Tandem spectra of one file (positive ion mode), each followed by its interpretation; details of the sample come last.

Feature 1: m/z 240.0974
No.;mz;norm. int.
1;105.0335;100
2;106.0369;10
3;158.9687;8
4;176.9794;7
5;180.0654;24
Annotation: Ion formula probably C10H14N3O4+. Estimated probability 0.58. Retention 7 s.
Structure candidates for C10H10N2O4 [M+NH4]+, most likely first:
NC(=O)OC(=O)CNC(=O)c1ccccc1 (in silico), p=0.13
none of these, p=0.87
Peaks:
180.0654 C9H10NO3+ (loss of CH4N2O)
105.0335 C7H5O+ (loss of C3H9N3O3)

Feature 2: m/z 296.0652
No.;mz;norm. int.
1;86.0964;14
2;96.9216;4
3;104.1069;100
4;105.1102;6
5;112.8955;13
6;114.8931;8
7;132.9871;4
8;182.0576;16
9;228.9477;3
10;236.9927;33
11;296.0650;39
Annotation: Precursor loses C3H9N to 236.9927. Low-mass fragments fit 104.1069 C5H14NO+, 86.0964 C5H12N+. Retention 17 s.

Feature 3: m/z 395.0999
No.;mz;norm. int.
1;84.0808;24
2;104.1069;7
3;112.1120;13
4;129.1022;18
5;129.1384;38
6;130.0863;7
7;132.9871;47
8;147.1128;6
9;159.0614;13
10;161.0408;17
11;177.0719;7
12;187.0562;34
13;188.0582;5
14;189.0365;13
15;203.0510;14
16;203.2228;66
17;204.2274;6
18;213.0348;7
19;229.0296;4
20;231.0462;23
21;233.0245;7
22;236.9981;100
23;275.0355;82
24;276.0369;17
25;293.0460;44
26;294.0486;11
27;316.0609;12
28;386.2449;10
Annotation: Low-mass fragments fit 147.1128 C6H15N2O2+, 130.0863 C6H12NO2+, 129.1384 C7H17N2+, 129.1022 C6H13N2O+, 112.1120 C7H14N+, 104.1069 C5H14NO+, 84.0808 C5H10N+. Retention 19 s.

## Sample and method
Source: Rattus norvegicus
MS platform: Q Exactive
Preparation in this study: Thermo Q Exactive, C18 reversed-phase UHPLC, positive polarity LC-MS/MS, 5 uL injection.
Method: C18 RP-UHPLC, Q Exactive, positive mode
Material: urine
Keywords: Urine, Plasma, metabolomics
Accession: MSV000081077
